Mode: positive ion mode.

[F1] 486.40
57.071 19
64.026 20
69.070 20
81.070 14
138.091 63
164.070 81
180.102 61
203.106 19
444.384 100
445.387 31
Low-mass fragments fit 138.091 C8H12NO+, 81.070 C6H9+, 69.070 C5H9+, 57.071 C4H9+. RT 522 s.

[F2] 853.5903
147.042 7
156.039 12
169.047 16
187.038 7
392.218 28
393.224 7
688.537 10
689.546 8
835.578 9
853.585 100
No annotation. RT 520 s.

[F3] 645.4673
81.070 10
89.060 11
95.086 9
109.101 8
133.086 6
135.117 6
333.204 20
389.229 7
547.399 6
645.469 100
Low-mass fragments fit 109.101 C8H13+, 95.086 C7H11+, 89.060 C4H9O2+, 81.070 C6H9+. Often a marker: 89.060 (polyethylene glycol unit); isomers are possible. RT 517 s.

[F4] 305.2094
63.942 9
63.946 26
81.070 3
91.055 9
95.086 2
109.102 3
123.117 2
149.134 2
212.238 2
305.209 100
Low-mass fragments fit 123.117 C9H15+, 109.102 C8H13+, 95.086 C7H11+, 91.055 C7H7+, 81.070 C6H9+. Often a marker: 91.055 (benzyl or tropylium); isomers are possible. RT 518 s.

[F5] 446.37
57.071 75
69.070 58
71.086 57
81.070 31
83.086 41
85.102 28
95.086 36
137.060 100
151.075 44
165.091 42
Tentative composition C29H49O3+. The selected precursor is its M+1 isotope peak. Confidence 0.79. RT 519 s.

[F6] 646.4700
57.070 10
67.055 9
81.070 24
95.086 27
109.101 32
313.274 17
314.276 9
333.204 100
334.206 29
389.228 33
Likely formula C37H66O7 ([M+Na]+, ion C37H66NaO7+). The selected precursor is its M+1 isotope peak. Confidence 0.77. RT 519 s.

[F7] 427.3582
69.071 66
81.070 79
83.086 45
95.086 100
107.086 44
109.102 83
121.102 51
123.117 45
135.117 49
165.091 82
Low-mass fragments fit 123.117 C9H15+, 109.102 C8H13+, 107.086 C8H11+, 95.086 C7H11+, 83.086 C6H11+, 81.070 C6H9+, 69.071 C5H9+. RT 521 s.

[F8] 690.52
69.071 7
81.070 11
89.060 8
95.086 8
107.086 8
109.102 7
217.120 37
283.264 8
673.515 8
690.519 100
Low-mass fragments fit 109.102 C8H13+, 107.086 C8H11+, 95.086 C7H11+, 89.060 C4H9O2+, 81.070 C6H9+, 69.071 C5H9+. Often a marker: 89.060 (polyethylene glycol unit); isomers are possible. RT 520 s.

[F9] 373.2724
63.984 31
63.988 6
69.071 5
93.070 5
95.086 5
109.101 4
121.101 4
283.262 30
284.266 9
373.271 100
Low-mass fragments fit 109.101 C8H13+, 95.086 C7H11+, 93.070 C7H9+, 69.071 C5H9+. RT 519 s.

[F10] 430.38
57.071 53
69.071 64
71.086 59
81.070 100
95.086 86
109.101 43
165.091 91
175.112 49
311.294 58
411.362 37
Low-mass fragments fit 109.101 C8H13+, 95.086 C7H11+, 81.070 C6H9+, 71.086 C5H11+, 69.071 C5H9+, 57.071 C4H9+. RT 522 s.

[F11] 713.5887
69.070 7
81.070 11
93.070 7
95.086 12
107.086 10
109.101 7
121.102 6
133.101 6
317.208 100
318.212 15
Low-mass fragments fit 109.101 C8H13+, 107.086 C8H11+, 95.086 C7H11+, 93.070 C7H9+, 81.070 C6H9+, 69.070 C5H9+. RT 517 s.

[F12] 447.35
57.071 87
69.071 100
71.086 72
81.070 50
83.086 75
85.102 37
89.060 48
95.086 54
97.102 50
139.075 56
Low-mass fragments fit 97.102 C7H13+, 95.086 C7H11+, 89.060 C4H9O2+, 85.102 C6H13+, 83.086 C6H11+, 81.070 C6H9+, 71.086 C5H11+, 69.071 C5H9+, 57.071 C4H9+. Often a marker: 89.060 (polyethylene glycol unit); isomers are possible. RT 522 s.

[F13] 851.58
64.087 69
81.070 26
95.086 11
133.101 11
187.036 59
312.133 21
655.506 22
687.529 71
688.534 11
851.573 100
Low-mass fragments fit 95.086 C7H11+, 81.070 C6H9+. RT 520 s.

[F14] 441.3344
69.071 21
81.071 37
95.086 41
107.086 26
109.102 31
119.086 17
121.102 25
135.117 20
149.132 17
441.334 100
Low-mass fragments fit 149.132 C11H17+, 119.086 C9H11+, 109.102 C8H13+, 107.086 C8H11+, 95.086 C7H11+, 81.071 C6H9+. RT 518 s.

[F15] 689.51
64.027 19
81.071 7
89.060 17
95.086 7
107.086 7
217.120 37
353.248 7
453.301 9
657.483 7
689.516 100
Low-mass fragments fit 107.086 C8H11+, 95.086 C7H11+, 89.060 C4H9O2+, 81.071 C6H9+. Often a marker: 89.060 (polyethylene glycol unit); isomers are possible. RT 521 s.

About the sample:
Source: Euphorbiaceae
Instrument: Q-Exactive Plus
Preparation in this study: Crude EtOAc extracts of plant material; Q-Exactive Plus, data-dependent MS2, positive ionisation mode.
Material: plant crude extract
Setting: New Caledonia
Extract: ethyl acetate
Method: Q-Exactive Plus, ddMS2, positive mode
Project: New Caledonian Euphorbiaceae part1
Tags: euphorbiaceae, new-caledonia
